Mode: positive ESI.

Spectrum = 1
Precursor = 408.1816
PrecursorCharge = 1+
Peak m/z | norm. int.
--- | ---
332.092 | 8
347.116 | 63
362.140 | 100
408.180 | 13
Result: Ion formula probably C24H26NO5+. Estimated probability 0.69. Retention 12.5 min.
Assigned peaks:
- m/z 347.116 C21H17NO4+•
- m/z 362.140 C22H20NO4+ loss of C2H6O
- m/z 408.180 C24H26NO5+ (precursor)

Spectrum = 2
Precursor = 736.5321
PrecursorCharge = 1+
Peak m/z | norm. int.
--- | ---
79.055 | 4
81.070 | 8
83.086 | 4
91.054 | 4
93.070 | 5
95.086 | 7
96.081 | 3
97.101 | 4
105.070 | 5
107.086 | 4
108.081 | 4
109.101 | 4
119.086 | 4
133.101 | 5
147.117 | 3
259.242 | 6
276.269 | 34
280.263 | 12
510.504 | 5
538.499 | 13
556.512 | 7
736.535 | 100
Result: A weak lead: HexCer 34:2;O3, C40H75NO9, [M+Na]+. This ion alone may not settle the call. Estimated probability 0.54. Retention 13.2 min.
Assigned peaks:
- m/z 79.055 C6H7+
- m/z 81.070 C6H9+
- m/z 83.086 C6H11+
- m/z 91.054 C7H7+
- m/z 93.070 C7H9+
- m/z 95.086 C7H11+
- m/z 96.081 C6H10N+
- m/z 97.101 C7H13+
- m/z 105.070 C8H9+
- m/z 107.086 C8H11+
- m/z 108.081 C7H10N+
- m/z 109.101 C8H13+
- m/z 119.086 C9H11+
- m/z 133.101 C10H13+
- m/z 147.117 C11H15+
- m/z 259.242 C19H31+
- m/z 276.269 C19H34N+
- m/z 280.263 C18H34NO+
- m/z 556.512 C37H66NO2+ loss of C3H9NaO7
- m/z 736.535 C40H75NNaO9+ (precursor)

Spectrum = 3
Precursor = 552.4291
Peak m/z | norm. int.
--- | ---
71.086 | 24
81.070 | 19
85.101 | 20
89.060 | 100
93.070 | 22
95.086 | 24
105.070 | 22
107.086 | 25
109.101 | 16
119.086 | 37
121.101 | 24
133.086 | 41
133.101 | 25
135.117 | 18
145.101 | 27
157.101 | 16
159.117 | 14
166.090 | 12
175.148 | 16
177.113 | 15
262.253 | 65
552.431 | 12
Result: Fragments with one fitting formula: 159.117 C12H15+, 157.101 C12H13+, 145.101 C11H13+, 135.117 C10H15+, 133.101 C10H13+, 121.101 C9H13+, 119.086 C9H11+, 109.101 C8H13+, 107.086 C8H11+, 105.070 C8H9+, 95.086 C7H11+, 93.070 C7H9+, 89.060 C4H9O2+, 85.101 C6H13+, 81.070 C6H9+, 71.086 C5H11+. Often a marker: 89.060 (polyethylene glycol unit); isomers are possible. No confident formula. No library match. Retention 13.3 min.

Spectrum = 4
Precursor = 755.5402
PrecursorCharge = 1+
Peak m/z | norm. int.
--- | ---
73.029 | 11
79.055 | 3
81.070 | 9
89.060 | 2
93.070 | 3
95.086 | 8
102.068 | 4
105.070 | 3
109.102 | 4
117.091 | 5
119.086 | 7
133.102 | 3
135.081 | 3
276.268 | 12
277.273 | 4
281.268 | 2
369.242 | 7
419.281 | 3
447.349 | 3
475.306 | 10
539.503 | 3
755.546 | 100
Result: Fragments with one fitting formula: 135.081 C9H11O+, 133.102 C10H13+, 119.086 C9H11+, 109.102 C8H13+, 105.070 C8H9+, 95.086 C7H11+, 93.070 C7H9+, 89.060 C4H9O2+, 81.070 C6H9+, 79.055 C6H7+, 73.029 C3H5O2+. Often a marker: 89.060 (polyethylene glycol unit); isomers are possible. No confident formula. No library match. Retention 14.0 min.

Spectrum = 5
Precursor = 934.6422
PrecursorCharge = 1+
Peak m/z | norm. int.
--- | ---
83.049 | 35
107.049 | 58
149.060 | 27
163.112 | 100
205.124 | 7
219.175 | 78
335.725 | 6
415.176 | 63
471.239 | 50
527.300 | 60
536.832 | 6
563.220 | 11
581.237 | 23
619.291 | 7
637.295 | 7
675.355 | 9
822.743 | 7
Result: Tentatively CC(C)(C)c1cc(CCC(=O)OCC(CO)(COC(=O)CCc2cc(C(C)(C)C)c(O)c(C(C)(C)C)c2)COC(=O)CCc2cc(C(C)(C)C)c(O)c(C(C)(C)C)c2)cc(C(C)(C)C)c1O (C56H84O10, [M+NH4]+). Likely class: Benzene and substituted derivatives. Estimated probability 0.65. Retention 14.8 min.
Assigned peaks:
- m/z 83.049 C5H7O+
- m/z 107.049 C7H7O+
- m/z 149.060 C9H9O2+
- m/z 163.112 C11H15O+
- m/z 205.124 C13H17O2+
- m/z 219.175 C15H23O+
- m/z 415.176 C23H27O7+
- m/z 471.239 C27H35O7+
- m/z 527.300 C31H43O7+
- m/z 581.237 C32H37O10+
Possible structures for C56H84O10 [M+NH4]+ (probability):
- 0.65 CC(C)(C)c1cc(CCC(=O)OCC(CO)(COC(=O)CCc2cc(C(C)(C)C)c(O)c(C(C)(C)C)c2)COC(=O)CCc2cc(C(C)(C)C)c(O)c(C(C)(C)C)c2)cc(C(C)(C)C)c1O
- 0.35 none of these

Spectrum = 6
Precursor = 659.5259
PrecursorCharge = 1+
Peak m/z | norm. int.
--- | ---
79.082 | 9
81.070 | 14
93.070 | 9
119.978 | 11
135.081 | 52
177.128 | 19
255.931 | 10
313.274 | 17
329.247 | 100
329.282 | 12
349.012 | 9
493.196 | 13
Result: Candidate ion formulas, none certain: C41H71O6+, score 0.67. Top candidate: [M+H]+ of C41H70O6. Under C41H71O6+: fragments: 329.247 C22H33O2+, 313.274 C19H37O3+, 177.128 C12H17O+, 135.081 C9H11O+, 93.070 C7H9+, 81.070 C6H9+. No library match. Retention 15.1 min.

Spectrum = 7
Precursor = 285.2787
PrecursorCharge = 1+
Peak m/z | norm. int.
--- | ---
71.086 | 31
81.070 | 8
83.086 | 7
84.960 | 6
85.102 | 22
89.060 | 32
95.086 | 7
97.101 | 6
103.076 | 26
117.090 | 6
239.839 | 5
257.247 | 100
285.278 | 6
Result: [M+H]+ of C18H36O2; probably ethyl hexadecanoate, CCCCCCCCCCCCCCCC(=O)OCC or a near isomer. Likely class: Fatty Acyls. Estimated probability 0.72. Retention 15.9 min.
Assigned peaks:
- m/z 71.086 C5H11+
- m/z 81.070 C6H9+
- m/z 83.086 C6H11+
- m/z 85.102 C6H13+
- m/z 95.086 C7H11+ loss of C11H26O2
- m/z 97.101 C7H13+ loss of C11H24O2
- m/z 103.076 C5H11O2+ loss of C13H26
- m/z 117.090 C6H13O2+ loss of C12H24
- m/z 257.247 C16H33O2+ loss of C2H4
- m/z 285.278 C18H37O2+ (precursor)
Possible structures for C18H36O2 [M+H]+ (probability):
- 0.72 ethyl hexadecanoate, CCCCCCCCCCCCCCCC(=O)OCC
- 0.28 none of these

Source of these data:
Source given for the study: Solanum lycopersicum
MS platform: Q Exactive
Study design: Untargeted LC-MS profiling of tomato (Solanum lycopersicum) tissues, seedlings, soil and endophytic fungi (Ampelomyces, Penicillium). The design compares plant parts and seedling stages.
This injection: material: soil; extract: methanol-water (1:1); method: Scherzo column, positive ESI, Q Exactive
Title: Tomato Endophyte Positive Mode
